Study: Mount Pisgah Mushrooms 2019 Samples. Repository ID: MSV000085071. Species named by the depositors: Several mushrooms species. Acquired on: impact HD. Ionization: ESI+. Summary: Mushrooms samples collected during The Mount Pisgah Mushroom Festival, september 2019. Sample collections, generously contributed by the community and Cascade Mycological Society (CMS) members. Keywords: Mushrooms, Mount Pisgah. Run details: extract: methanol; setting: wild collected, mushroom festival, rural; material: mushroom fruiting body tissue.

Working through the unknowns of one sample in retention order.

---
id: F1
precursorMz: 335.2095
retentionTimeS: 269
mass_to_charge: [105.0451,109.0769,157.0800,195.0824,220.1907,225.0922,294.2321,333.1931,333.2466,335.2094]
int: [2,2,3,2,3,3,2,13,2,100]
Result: Fragments with one fitting formula: 109.0769 C6H9N2+, 105.0451 C6H5N2+.

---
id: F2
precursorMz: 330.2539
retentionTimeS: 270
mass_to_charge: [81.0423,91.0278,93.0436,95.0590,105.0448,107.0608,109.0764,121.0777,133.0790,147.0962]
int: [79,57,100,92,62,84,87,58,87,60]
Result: Fragments with one fitting formula: 109.0764 C6H9N2+, 107.0608 C6H7N2+, 105.0448 C6H5N2+.

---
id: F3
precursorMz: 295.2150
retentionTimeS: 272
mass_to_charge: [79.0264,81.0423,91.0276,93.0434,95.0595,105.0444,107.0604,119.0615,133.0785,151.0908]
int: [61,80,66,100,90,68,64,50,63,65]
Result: Fragments with one fitting formula: 107.0604 C6H7N2+, 105.0444 C6H5N2+, 95.0595 C5H7N2+.

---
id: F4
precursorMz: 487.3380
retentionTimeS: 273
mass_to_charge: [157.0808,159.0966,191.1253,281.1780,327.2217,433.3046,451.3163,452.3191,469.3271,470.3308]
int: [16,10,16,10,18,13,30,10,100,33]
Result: Mass differences fit H2O to 469.3271, 2 H2O to 451.3163, 3 H2O to 433.3046.

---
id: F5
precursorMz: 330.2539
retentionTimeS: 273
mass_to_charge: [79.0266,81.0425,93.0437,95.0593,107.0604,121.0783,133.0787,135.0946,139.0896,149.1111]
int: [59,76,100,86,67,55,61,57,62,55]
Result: Fragments with one fitting formula: 107.0604 C6H7N2+.

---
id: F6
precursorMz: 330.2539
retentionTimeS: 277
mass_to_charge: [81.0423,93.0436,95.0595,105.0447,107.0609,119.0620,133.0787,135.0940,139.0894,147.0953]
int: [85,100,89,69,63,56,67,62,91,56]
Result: Fragments with one fitting formula: 105.0447 C6H5N2+, 95.0595 C5H7N2+.

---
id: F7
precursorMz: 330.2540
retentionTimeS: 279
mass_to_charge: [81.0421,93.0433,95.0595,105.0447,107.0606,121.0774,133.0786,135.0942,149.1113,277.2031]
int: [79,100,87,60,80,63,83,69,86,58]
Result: Fragments with one fitting formula: 107.0606 C6H7N2+, 105.0447 C6H5N2+.

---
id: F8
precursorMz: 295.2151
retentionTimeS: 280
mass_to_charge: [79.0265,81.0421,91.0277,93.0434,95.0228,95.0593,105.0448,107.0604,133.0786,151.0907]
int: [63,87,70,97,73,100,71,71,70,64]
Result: Fragments with one fitting formula: 107.0604 C6H7N2+, 105.0448 C6H5N2+.

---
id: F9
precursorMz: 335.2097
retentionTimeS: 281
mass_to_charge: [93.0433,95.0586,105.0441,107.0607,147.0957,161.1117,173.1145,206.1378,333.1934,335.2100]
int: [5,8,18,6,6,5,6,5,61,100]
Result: Fragments with one fitting formula: 107.0607 C6H7N2+, 105.0441 C6H5N2+.

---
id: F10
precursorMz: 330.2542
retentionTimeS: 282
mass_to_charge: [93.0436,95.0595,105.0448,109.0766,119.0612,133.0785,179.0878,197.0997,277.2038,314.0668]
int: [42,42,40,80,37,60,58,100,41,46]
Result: Fragments with one fitting formula: 109.0766 C6H9N2+, 105.0448 C6H5N2+.

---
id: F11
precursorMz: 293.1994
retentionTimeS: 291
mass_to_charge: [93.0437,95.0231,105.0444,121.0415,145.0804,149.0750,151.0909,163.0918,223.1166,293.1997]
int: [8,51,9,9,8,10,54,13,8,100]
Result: Fragments with one fitting formula: 105.0444 C6H5N2+.

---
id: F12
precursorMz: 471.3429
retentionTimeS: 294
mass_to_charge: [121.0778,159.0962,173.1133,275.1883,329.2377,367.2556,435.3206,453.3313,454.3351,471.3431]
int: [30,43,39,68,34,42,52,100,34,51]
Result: Mass differences fit H2O to 453.3313, 2 H2O to 435.3206.

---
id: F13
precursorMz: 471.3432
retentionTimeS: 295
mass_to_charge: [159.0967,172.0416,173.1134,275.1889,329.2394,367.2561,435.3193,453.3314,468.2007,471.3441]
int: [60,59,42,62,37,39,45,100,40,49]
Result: Mass differences fit H2O to 453.3314, 2 H2O to 435.3193.

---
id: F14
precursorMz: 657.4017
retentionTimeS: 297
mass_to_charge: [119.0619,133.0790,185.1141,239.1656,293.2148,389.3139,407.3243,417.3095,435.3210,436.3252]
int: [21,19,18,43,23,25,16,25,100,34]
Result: No annotation.

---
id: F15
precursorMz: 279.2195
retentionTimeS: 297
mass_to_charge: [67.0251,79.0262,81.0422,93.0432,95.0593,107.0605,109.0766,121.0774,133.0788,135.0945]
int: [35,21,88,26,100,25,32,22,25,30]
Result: Fragments with one fitting formula: 109.0766 C6H9N2+, 107.0605 C6H7N2+.

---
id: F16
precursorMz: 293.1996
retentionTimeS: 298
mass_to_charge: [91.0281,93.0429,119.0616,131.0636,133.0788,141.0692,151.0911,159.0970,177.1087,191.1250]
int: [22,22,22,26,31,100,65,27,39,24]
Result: Fragments with one fitting formula: 141.0692 C11H9+.

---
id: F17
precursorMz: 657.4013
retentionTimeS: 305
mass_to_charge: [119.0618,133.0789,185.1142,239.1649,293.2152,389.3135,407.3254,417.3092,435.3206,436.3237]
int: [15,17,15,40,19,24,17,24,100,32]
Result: Not annotated.

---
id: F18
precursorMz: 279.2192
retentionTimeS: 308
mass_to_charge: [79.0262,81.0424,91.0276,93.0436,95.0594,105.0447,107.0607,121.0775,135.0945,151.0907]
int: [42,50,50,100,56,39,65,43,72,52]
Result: Fragments with one fitting formula: 107.0607 C6H7N2+, 105.0447 C6H5N2+.

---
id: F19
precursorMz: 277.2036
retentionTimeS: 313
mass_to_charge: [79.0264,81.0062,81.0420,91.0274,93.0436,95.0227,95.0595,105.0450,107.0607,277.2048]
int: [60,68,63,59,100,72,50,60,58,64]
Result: Fragments with one fitting formula: 107.0607 C6H7N2+, 105.0450 C6H5N2+.

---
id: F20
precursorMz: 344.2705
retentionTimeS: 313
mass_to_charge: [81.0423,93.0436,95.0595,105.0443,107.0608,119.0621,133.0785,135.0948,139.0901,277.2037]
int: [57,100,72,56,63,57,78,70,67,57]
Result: Fragments with one fitting formula: 107.0608 C6H7N2+, 105.0443 C6H5N2+, 95.0595 C5H7N2+.

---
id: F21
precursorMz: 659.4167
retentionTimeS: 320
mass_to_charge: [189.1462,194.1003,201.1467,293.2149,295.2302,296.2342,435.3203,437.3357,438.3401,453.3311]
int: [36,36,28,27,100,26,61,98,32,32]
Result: No annotation.

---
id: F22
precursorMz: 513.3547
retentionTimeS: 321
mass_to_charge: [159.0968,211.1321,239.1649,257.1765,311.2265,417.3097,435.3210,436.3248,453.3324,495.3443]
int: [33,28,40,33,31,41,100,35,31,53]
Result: Mass differences fit H2O to 495.3443, C2H4O2 to 453.3324.

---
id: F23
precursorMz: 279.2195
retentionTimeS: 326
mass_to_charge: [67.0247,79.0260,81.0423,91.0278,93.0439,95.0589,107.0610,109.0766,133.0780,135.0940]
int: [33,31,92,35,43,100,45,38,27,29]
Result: Fragments with one fitting formula: 109.0766 C6H9N2+.

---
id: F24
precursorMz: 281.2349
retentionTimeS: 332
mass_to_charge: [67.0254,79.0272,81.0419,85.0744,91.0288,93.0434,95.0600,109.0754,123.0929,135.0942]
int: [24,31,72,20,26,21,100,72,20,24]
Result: Fragments with one fitting formula: 109.0754 C6H9N2+, 95.0600 C5H7N2+.

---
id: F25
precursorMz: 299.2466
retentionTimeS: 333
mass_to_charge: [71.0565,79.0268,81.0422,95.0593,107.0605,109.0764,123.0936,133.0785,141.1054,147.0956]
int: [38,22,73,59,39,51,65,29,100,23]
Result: Fragments with one fitting formula: 109.0764 C6H9N2+, 107.0605 C6H7N2+.

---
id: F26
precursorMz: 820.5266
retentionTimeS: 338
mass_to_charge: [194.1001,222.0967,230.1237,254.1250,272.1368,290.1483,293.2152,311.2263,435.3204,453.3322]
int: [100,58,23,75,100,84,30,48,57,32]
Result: Unassigned.

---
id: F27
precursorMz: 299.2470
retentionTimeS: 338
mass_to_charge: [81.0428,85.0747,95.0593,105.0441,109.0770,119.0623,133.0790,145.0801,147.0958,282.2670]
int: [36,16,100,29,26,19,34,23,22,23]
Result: Fragments with one fitting formula: 105.0441 C6H5N2+.

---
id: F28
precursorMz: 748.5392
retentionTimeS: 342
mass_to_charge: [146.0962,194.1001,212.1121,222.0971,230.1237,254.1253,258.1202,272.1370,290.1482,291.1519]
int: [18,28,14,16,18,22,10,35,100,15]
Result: Fragments with one fitting formula: 146.0962 C10H12N+.

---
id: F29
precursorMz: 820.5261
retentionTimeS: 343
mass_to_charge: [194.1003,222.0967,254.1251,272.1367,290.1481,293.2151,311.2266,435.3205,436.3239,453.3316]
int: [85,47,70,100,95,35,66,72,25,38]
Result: Unknown.

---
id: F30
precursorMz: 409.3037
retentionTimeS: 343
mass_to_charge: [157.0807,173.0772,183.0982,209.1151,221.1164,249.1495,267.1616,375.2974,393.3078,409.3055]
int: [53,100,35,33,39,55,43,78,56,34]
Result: Not annotated.

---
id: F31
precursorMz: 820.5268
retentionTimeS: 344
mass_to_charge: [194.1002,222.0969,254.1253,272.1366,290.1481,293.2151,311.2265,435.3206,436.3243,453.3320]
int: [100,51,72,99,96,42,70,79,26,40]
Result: No annotation.

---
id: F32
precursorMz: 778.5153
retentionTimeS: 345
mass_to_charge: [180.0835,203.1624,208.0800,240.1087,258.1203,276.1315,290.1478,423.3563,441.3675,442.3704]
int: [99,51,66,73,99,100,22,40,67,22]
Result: No confident match or formula.

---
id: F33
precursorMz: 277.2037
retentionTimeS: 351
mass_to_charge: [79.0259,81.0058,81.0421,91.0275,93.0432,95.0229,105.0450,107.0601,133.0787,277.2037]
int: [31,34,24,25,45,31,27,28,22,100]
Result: Fragments with one fitting formula: 107.0601 C6H7N2+, 105.0450 C6H5N2+.

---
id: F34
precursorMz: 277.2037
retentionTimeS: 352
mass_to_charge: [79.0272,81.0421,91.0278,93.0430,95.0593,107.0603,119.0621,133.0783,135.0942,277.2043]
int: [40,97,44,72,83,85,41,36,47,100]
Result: Fragments with one fitting formula: 107.0603 C6H7N2+.
